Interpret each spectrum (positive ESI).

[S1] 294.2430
81.070	239	C6H9+
89.060	841
93.070	199	C7H9+
95.086	297	C7H11+
99.081	742	C6H11O+
119.086	198	C9H11+
121.101	169	C9H13+
133.086	160
133.101	194	C10H13+
135.117	189	C10H15+
145.101	203	C11H13+
151.097	999
151.112	521	C10H15O+
161.133	592	C12H17+
163.112	245	C11H15O+
175.148	164	C13H19+
179.143	509	C12H19O+
196.170	577	C12H22NO+
241.195	213	C18H25+
259.206	358	C18H27O+
277.216	376	C18H29O2+
294.243	238	precursor
ID: Composition C18H32NO2+; not identified further. It comes off at 10.1 min.

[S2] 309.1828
81.070	24
93.070	22
95.086	26
98.984	159	H4O4P+
99.081	30
107.085	27
121.102	21
131.086	32
133.065	33
133.101	21
139.016	999	C3H8O4P+
197.057	339	C6H14O5P+
ID: Best ion formula, uncertain: C14H30O5P+. It comes off at 9.9 min.

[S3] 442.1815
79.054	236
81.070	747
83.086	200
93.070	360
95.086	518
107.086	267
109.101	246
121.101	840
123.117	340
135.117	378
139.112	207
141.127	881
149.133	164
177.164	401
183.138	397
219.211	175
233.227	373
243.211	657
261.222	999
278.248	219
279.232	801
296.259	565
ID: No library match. Formula candidates: C21H33NO5PS+, score 0.12; C15H34NNaO10P+, score 0.09. By mass alone: 149.133 C11H17+, 141.127 C9H17O+, 139.112 C9H15O+, 135.117 C10H15+, 123.117 C9H15+, 121.101 C9H13+, 109.101 C8H13+, 107.086 C8H11+, 95.086 C7H11+, 93.070 C7H9+, 83.086 C6H11+, 81.070 C6H9+, 79.054 C6H7+. It comes off at 10.1 min.

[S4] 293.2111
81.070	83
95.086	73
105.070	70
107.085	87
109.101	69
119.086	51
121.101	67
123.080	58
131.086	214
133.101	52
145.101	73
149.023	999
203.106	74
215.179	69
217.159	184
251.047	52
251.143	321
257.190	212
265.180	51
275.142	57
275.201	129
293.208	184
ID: Likely formula C18H28O3 ([M+H]+, ion C18H29O3+). It comes off at 10.0 min.

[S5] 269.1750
81.070	84	C6H9+
83.086	68	C6H11+
95.085	120	C7H11+
107.086	83	C8H11+
109.101	205	C8H13+
115.054	75	C9H7+
121.101	76	C9H13+
123.117	79	C9H15+
135.080	93	C9H11O+
137.096	119	C9H13O+
139.076	97	C8H11O2+
139.112	999	C9H15O+
149.133	147	C11H17+
151.148	94	C11H19+
191.143	76	C13H19O+
193.102	75
193.159	88	C13H21O+
195.138	795	C12H19O2+
251.143	142
251.201	128
252.097	569
269.173	68	precursor
ID: Likely formula C15H24O4 ([M+H]+, ion C15H25O4+). It comes off at 9.9 min.

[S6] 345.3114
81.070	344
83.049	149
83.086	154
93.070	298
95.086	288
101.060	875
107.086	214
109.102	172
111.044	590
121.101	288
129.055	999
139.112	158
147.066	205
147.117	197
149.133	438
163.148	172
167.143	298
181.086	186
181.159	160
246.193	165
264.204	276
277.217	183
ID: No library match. No confident formula. By mass alone: 167.143 C11H19O+, 139.112 C9H15O+, 129.055 C6H9O3+, 121.101 C9H13+, 111.044 C6H7O2+, 109.102 C8H13+, 107.086 C8H11+, 101.060 C5H9O2+, 95.086 C7H11+, 93.070 C7H9+, 83.086 C6H11+, 83.049 C5H7O+, 81.070 C6H9+. It comes off at 10.1 min.

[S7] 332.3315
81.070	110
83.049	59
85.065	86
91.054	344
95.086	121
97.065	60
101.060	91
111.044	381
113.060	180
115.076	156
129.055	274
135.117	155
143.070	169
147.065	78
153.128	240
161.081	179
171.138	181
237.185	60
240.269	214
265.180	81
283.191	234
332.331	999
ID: Composition C23H42N+; not identified further. This scan alone may not settle the call. Much of the strong signal is not assigned to this ion. It comes off at 10.3 min.

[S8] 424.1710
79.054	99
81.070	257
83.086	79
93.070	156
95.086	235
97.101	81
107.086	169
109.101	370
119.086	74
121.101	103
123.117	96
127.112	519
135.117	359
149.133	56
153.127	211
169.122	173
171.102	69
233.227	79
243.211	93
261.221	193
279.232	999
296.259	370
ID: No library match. No confident formula. By mass alone: 171.102 C9H15O3+, 169.122 C10H17O2+, 153.127 C10H17O+, 149.133 C11H17+, 135.117 C10H15+, 127.112 C8H15O+, 123.117 C9H15+, 121.101 C9H13+, 119.086 C9H11+, 109.101 C8H13+, 107.086 C8H11+, 97.101 C7H13+, 95.086 C7H11+, 93.070 C7H9+, 83.086 C6H11+, 81.070 C6H9+, 79.054 C6H7+. It comes off at 10.0 min.

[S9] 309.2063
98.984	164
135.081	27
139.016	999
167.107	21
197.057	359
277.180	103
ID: Composition C18H29O4+; not identified further. This scan alone may not settle the call. Much of the strong signal is not assigned to this ion. It comes off at 10.1 min.

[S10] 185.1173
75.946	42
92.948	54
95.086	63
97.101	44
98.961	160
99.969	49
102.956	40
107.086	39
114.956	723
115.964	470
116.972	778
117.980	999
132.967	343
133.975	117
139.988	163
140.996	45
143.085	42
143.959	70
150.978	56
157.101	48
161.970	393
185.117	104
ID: Best ion formula, uncertain: C10H17O3+. This scan alone may not settle the call. Much of the strong signal is not assigned to this ion. It comes off at 10.1 min.

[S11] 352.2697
81.070	263	C6H9+
85.065	106	C5H9O+
93.070	152	C7H9+
95.086	346	C7H11+
97.101	105	C7H13+
107.086	130	C8H11+
109.101	246	C8H13+
121.101	130	C9H13+
127.075	102	C7H11O2+
147.117	167	C11H15+
179.143	101	C12H19O+
189.127	183	C13H17O+
199.133	322
207.138	381
213.148	177
224.166	119
227.164	131
239.164	999	C14H23O3+
257.191	122
299.200	103
317.211	233
335.222	300
ID: Best ion formula, uncertain: C17H38NO6+. Another ion of the same compound would help confirm this. It comes off at 10.0 min.

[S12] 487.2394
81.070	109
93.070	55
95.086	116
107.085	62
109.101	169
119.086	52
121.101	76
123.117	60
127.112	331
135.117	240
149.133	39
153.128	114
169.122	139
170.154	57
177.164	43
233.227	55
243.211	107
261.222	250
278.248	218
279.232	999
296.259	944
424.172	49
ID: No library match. Formula candidates: C21H35N4O9+, score 0.09. By mass alone: 170.154 C10H20NO+, 169.122 C10H17O2+, 153.128 C10H17O+, 135.117 C10H15+, 127.112 C8H15O+, 123.117 C9H15+, 121.101 C9H13+, 119.086 C9H11+, 109.101 C8H13+, 107.085 C8H11+, 95.086 C7H11+, 93.070 C7H9+, 81.070 C6H9+. It comes off at 10.1 min.

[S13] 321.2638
81.070	60	C6H9+
85.065	60	C5H9O+
85.101	195	C6H13+
89.060	999
93.070	65	C7H9+
95.086	68	C7H11+
105.070	40	C8H9+
107.070	58	C4H11O3+
107.086	44	C8H11+
109.065	46	C7H9O+
119.086	53	C9H11+
121.101	101	C9H13+
133.086	389
135.116	56	C10H15+
151.097	64	C6H15O4+
159.117	43	C12H15+
175.148	99	C13H19+
177.112	75
195.123	289	C8H19O5+
219.138	100
289.219	68
321.263	116	precursor
ID: Tentatively 2-[2-[2-(2-nonoxyethoxy)ethoxy]ethoxy]ethanol, CCCCCCCCCOCCOCCOCCOCCO or a related isomer (C17H36O5, [M+H]+). Class: Organooxygen compounds. It comes off at 10.1 min.
Possible structures for C17H36O5 [M+H]+ (probability): 2-[2-[2-(2-nonoxyethoxy)ethoxy]ethoxy]ethanol, CCCCCCCCCOCCOCCOCCOCCO 0.20; other 0.80

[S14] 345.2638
81.070	275	C6H9+
85.101	588	C6H13+
93.070	259	C7H9+
95.086	526	C7H11+
107.086	204	C8H11+
113.096	706	C7H13O+
121.101	503	C9H13+
139.112	466	C9H15O+
147.117	270	C11H15+
149.096	272	C10H13O+
155.107	171	C9H15O2+
157.122	157	C9H17O2+
165.128	355	C11H17O+
167.107	166	C10H15O2+
183.138	196	C11H19O2+
185.117	273	C10H17O3+
193.122	175
217.143	205	C11H21O4+
259.206	155	C18H27O+
277.216	999	C18H29O2+
295.227	374	C18H31O3+
309.243	655	C19H33O3+
ID: A weak lead: FA 18:1;O3 methyl ester, C19H36O5, [M+H]+. It comes off at 10.2 min.

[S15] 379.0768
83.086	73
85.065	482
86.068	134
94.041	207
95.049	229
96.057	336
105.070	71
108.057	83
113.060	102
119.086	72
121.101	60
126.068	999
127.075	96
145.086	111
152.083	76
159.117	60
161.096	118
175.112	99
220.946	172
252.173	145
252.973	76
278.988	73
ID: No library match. Formula candidates: C19H20ClO4S+, score 0.24. By mass alone: 159.117 C12H15+, 145.086 C7H13O3+, 127.075 C7H11O2+, 121.101 C9H13+, 119.086 C9H11+, 113.060 C6H9O2+, 105.070 C8H9+, 95.049 C6H7O+, 85.065 C5H9O+, 83.086 C6H11+. It comes off at 10.2 min.

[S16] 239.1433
81.070	77	C6H9+
90.977	52
93.070	51	C7H9+
95.086	91	C7H11+
99.081	50	C6H11O+
105.034	245	C7H5O+
105.070	59	C8H9+
109.065	47	C7H9O+
109.101	70	C8H13+
119.086	60	C9H11+
121.101	68	C9H13+
123.081	66	C8H11O+
127.076	52
133.101	65	C10H13+
147.117	67	C11H15+
161.133	87
163.076	203
203.180	49
207.138	57
221.154	79
221.190	51
239.143	999	precursor
ID: Best ion formula, uncertain: C17H19O+. It comes off at 9.9 min.

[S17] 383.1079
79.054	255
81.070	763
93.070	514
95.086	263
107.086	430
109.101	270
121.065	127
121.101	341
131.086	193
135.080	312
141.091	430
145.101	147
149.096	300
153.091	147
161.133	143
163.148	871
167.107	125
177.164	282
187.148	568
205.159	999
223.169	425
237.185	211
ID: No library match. Formula candidates: C18H24O5PS+, score 0.78. If right, neutral C18H23O5PS, [M+H]+. Assuming C18H24O5PS+: fragment formulas: 205.159 C14H21O+, 187.148 C14H19+, 177.164 C13H21+, 167.107 C10H15O2+, 163.148 C12H19+, 161.133 C12H17+, 153.091 C9H13O2+, 149.096 C10H13O+, 145.101 C11H13+, 141.091 C8H13O2+, 135.080 C9H11O+, 131.086 C10H11+, 121.101 C9H13+, 121.065 C8H9O+, 109.101 C8H13+, 107.086 C8H11+, 95.086 C7H11+, 93.070 C7H9+, 81.070 C6H9+, 79.054 C6H7+. It comes off at 10.0 min.

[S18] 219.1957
81.070	30
82.945	63
83.086	135	C6H11+
89.060	999
93.070	34
95.086	31
101.096	212	C6H13O+
105.070	61
107.070	177	C4H11O3+
107.085	54	C8H11+
119.086	95
121.101	61	C9H13+
133.101	51
145.101	105
145.122	76	C8H17O2+
149.133	35
159.117	95
161.133	360
163.133	63	C8H19O3+
173.133	86
201.128	77
201.164	330
ID: Tentatively 1-[2-(2-butoxyethoxy)ethoxy]butane, CCCCOCCOCCOCCCC or a related isomer (C12H26O3, [M+H]+). Class: Organooxygen compounds. It comes off at 10.0 min.

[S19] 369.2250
81.070	35	C6H9+
85.065	24
91.054	19
93.070	20
95.049	35	C6H7O+
95.085	89	C7H11+
99.044	29
109.101	49	C8H13+
121.101	19
123.081	34
149.097	26
151.113	27
183.118	18
227.106	90
242.130	84
324.254	23
324.326	353
325.239	33
333.205	20
337.199	862	C17H30NaO5+
351.196	34
369.225	999	precursor
ID: Likely formula C18H34O6 ([M+Na]+, ion C18H34NaO6+). It comes off at 9.9 min.

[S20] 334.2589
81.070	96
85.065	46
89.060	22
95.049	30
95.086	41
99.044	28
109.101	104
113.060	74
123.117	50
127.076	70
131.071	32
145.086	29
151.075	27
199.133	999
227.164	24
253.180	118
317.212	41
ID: Likely formula C17H32O5 ([M+NH4]+, ion C17H36NO5+). Much of the strong signal is not assigned to this ion. It comes off at 10.1 min.

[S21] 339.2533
83.086	24
85.065	26
95.049	974	C6H7O+
109.101	58	C8H13+
113.060	999	C6H9O2+
119.086	57	C9H11+
121.101	234	C9H13+
127.112	37
143.086	25
145.101	72	C11H13+
147.081	31
159.117	39
161.096	25
161.133	49	C12H17+
163.112	49	C11H15O+
165.091	26
175.148	24
185.133	109	C14H17+
203.143	163
221.154	560	C14H21O2+
239.164	252	C14H23O3+
ID: Likely formula C20H34O4 ([M+H]+, ion C20H35O4+). It comes off at 10.2 min.

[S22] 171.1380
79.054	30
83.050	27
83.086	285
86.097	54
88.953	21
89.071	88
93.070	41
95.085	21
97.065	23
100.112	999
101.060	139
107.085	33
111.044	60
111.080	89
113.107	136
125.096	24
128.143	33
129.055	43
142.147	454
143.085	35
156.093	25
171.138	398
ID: Composition C10H19O2+; not identified further. May be an in-source fragment. Much of the strong signal is not assigned to this ion. It comes off at 10.1 min.

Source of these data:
Source given for the study: environmental samples
Acquired on: Q Exactive
Setting: coral reef
Material: reef water dissolved organic matter
Title: Moorea2021 Diel PearlJam Recharge
